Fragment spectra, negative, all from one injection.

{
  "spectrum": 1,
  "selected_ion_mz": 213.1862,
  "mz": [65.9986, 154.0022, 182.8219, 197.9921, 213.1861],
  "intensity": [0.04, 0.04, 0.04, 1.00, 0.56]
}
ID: Best ion formula, uncertain: C13H25O2-. The spectrum may be mixed. It comes off at 22.3 min. Collision energy 40.

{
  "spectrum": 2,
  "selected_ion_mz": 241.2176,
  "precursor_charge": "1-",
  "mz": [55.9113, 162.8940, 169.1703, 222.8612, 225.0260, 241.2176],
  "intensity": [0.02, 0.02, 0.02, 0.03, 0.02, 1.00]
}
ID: Best ion formula, uncertain: C15H29O2-. It comes off at 22.2 min. Collision energy 40.

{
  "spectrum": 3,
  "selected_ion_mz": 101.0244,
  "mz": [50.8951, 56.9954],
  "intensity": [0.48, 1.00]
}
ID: Best ion formula, uncertain: C4H5O3-. A better scan would help confirm this. The spectrum may be mixed. It comes off at 22.2 min. Collision energy 40.

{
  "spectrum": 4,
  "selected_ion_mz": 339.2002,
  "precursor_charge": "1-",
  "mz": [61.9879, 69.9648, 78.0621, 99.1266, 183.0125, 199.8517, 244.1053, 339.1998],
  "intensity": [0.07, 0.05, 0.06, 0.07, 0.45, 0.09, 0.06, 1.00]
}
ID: Tentative formulas, best first: C19H31O3S- (score 0.14, explains 30%). It comes off at 22.3 min. Collision energy 40.

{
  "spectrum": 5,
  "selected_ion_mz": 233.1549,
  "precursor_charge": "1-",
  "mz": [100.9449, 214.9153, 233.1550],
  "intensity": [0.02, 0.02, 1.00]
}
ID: Best ion formula, uncertain: C15H21O2-. A better scan would help confirm this. It comes off at 22.2 min. Collision energy 40.

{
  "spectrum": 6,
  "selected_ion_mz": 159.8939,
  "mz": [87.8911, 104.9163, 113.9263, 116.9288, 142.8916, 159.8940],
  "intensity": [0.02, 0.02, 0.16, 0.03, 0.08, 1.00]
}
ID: Likely inorganic or metal-containing ion. It comes off at 22.2 min. Collision energy 40.

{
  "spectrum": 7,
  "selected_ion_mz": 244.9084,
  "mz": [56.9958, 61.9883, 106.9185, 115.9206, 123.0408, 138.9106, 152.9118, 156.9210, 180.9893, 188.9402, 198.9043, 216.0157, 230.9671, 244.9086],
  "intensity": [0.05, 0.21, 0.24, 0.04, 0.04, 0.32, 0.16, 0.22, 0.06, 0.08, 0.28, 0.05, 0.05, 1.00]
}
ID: Likely inorganic or metal-containing ion. The spectrum may be mixed. It comes off at 22.3 min. Collision energy 40.

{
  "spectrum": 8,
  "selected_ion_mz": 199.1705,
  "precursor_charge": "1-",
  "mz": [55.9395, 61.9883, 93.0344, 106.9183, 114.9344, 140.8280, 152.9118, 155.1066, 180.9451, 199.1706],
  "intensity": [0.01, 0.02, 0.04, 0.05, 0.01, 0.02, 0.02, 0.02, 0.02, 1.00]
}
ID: Best ion formula, uncertain: C12H23O2-. It comes off at 22.2 min. Collision energy 40.

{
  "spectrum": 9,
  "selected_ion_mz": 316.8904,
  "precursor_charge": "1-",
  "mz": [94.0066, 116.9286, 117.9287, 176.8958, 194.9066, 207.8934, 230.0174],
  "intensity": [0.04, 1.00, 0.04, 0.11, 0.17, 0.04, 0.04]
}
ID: Likely inorganic or metal-containing ion. It comes off at 22.3 min. Collision energy 40.

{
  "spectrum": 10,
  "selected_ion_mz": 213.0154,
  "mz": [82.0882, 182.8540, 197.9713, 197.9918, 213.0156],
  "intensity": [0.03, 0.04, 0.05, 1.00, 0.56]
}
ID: C7H5N2O6-; most likely C7H6N2O6 as [M-H]-. No structure assigned. It comes off at 22.3 min. Collision energy 40.

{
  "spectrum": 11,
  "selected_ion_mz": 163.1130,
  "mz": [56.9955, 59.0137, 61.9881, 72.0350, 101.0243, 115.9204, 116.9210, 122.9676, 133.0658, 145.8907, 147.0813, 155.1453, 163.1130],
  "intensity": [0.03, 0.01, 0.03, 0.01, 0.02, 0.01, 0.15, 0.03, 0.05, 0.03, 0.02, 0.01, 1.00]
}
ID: The ion is C11H15O-. It comes off at 22.2 min. Collision energy 40.

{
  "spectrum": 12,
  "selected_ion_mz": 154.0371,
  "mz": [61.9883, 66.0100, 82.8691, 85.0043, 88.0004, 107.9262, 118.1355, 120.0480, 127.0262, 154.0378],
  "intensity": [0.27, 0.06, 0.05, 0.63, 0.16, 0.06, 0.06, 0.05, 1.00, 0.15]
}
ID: Neutral losses: HCN to 127.0262. The spectrum may be mixed. It comes off at 22.2 min. Collision energy 40.

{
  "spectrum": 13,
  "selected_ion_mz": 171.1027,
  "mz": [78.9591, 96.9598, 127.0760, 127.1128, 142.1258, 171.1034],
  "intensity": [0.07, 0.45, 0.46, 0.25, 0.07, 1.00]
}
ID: Best ion formula, uncertain: C9H15O3-. The spectrum may be mixed. It comes off at 22.3 min. Collision energy 40.
Peak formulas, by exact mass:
  127.0760 = C7H11O2- loss of C2H4O
  127.1128 = C8H15O- loss of CO2
  171.1034 = C9H15O3- precursor

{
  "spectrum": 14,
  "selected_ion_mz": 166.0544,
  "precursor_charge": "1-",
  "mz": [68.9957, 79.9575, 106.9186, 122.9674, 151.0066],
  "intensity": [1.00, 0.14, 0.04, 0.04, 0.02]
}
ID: Best ion formula, uncertain: C5H12NO3S-. A better scan would help confirm this. Much of the strong signal is not assigned to this ion. It comes off at 22.3 min. Collision energy 40.

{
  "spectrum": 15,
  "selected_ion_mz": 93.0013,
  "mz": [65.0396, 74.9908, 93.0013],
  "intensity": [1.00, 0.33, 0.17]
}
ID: Best ion formula, uncertain: C2H5O2S-. Another ion of the same compound would help confirm this. The spectrum may be mixed. It comes off at 22.3 min. Collision energy 40.

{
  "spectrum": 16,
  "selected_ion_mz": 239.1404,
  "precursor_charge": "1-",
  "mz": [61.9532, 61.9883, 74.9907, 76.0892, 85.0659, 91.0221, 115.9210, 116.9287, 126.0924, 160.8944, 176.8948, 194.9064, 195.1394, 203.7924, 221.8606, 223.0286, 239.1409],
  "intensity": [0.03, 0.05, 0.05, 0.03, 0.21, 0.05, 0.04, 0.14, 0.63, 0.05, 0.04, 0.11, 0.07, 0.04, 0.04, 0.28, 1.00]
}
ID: Best ion formula, uncertain: C12H19N2O3-. It comes off at 22.2 min. Collision energy 40.
Peak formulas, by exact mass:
  85.0659 = C5H9O- loss of C7H10N2O2
  126.0924 = C7H12NO- loss of C5H7NO2
  239.1409 = C12H19N2O3- precursor

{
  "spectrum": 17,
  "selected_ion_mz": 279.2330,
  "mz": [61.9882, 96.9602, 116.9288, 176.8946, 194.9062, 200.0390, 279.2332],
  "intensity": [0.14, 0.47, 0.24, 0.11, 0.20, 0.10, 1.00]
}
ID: Best ion formula, uncertain: C18H31O2-. It comes off at 22.2 min. Collision energy 40.

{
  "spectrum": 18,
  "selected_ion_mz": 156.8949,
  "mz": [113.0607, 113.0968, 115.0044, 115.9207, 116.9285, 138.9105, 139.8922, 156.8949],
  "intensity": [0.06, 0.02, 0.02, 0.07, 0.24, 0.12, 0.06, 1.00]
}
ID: Likely inorganic or metal-containing ion. The spectrum may be mixed. It comes off at 22.3 min. Collision energy 40.

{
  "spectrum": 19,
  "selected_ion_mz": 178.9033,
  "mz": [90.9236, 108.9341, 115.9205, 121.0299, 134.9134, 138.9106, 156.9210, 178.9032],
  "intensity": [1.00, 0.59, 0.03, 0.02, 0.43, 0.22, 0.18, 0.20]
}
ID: Likely inorganic or metal-containing ion. It comes off at 22.3 min. Collision energy 40.

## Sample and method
Mass spectrometer: Thermo Q Exactive HF-X Orbitrap
Run type: pooled QC
Method: negative ion data-dependent MS/MS
This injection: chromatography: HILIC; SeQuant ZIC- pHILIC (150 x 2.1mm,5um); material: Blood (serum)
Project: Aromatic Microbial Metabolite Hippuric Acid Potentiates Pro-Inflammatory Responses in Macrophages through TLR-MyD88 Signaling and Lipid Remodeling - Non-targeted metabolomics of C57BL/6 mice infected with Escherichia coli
